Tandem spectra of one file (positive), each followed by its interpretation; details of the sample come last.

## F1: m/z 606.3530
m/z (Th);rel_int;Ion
86.096;7;C5H12N+
104.106;11;C5H14NO+
349.204;3;
547.278;100;C28H45NaO7P+ (C3H9N lost)
548.281;25;
549.286;9;
606.349;3;C31H54NNaO7P+ (precursor)
Result: A weak lead: LPC 23:5, C31H54NO7P, [M+Na]+. This ion alone may not settle the call. Confidence 0.86. Retention 6.2 min.

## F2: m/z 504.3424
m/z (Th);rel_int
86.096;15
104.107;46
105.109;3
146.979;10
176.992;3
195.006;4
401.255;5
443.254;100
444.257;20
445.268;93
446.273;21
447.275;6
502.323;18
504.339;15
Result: Composition C24H52NNaO6P+; not identified further. Retention 6.6 min.

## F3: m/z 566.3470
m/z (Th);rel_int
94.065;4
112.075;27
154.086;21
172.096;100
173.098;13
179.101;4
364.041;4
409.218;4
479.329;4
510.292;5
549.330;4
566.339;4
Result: Low-mass fragments fit 172.096 C8H14NO3+, 154.086 C8H12NO2+, 112.075 C6H10NO+. Retention 6.7 min.

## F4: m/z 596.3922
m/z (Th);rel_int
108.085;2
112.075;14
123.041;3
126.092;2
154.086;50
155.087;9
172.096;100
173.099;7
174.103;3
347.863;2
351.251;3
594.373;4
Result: Low-mass fragments fit 172.096 C8H14NO3+, 154.086 C8H12NO2+. Ranked ion formulas (unconfirmed): C34H53F3NO4+ 0.13. Retention 7.4 min.

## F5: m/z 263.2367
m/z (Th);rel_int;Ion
79.054;17;C6H7+
81.070;40;C6H9+
91.053;26;C7H7+
93.070;20;C7H9+
95.052;10;
95.085;100;C7H11+
105.069;26;C8H9+
107.086;31;C8H11+
109.101;57;C8H13+
110.103;8;
117.069;7;C9H9+
119.085;30;C9H11+
121.101;26;C9H13+
133.101;53;C10H13+
135.117;19;C10H15+
137.093;8;
137.133;13;C10H17+
147.116;26;C11H15+
149.132;21;C11H17+
161.131;33;C12H17+
162.136;8;
163.146;8;
175.148;16;C13H19+ (C5H12O lost)
189.162;10;C14H21+ (C4H10O lost)
245.226;16;C18H29+ (H2O lost)
246.235;7;
261.128;12;
263.235;24;C18H31O+ (precursor)
Result: Composition C18H31O+; not identified further. Class: Fatty Acyls. Confidence 1.00. Retention 8.1 min.

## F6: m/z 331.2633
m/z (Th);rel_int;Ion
79.054;17;C6H7+
81.071;27;
91.054;74;C7H7+
93.069;48;C7H9+
95.085;48;C7H11+
105.070;79;C8H9+
107.086;42;C8H11+
109.101;36;C8H13+
119.085;54;C9H11+
121.100;63;C9H13+
123.116;15;C9H15+
131.085;40;C10H11+
133.101;100;C10H13+
134.104;13;
135.116;57;C10H15+
145.100;47;C11H13+
147.115;65;C11H15+
149.134;42;
159.117;13;C12H15+
161.132;44;C12H17+
163.145;14;
175.148;33;C13H19+
189.164;38;
203.180;27;
235.167;23;C15H23O2+ (C7H12 lost)
247.170;19;
275.197;13;
331.263;55;C22H35O2+ (precursor)
Result: Ion C22H35O2+, likely [M+H]+ of C22H34O2; structure open. Class: Fatty Acyls. Confidence 0.78. Retention 8.1 min.

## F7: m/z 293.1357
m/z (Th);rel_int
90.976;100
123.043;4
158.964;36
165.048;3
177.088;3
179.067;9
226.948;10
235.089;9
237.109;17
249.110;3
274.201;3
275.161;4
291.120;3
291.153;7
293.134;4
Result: Tentative composition C14H22NaO5+. The call may need more than this one scan. Some main peaks are unassigned, so the spectrum may be mixed. Retention 11.6 min.

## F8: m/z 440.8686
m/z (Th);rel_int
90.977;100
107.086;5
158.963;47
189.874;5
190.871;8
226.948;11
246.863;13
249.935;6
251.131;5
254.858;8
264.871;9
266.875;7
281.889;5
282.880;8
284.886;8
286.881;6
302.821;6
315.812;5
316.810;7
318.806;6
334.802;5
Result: Reads as inorganic or metal-containing ion. Confidence 0.80. Retention 12.2 min.

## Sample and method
Organism: Mus musculus
Acquired on: maXis
Preparation in this study: Frozen tissue extracted with methanol-water (4:1); reverse phase C18 LC-MS/MS, positive electrospray, maXis II QTOF.
Material: small intestine
Extract: methanol-water (4:1)
Latitude and longitude as deposited: 32.88 N, 117.23 W
Treatment: gavage of labeled Leu-CA
Sex: male
Medium: protein restricted
Method: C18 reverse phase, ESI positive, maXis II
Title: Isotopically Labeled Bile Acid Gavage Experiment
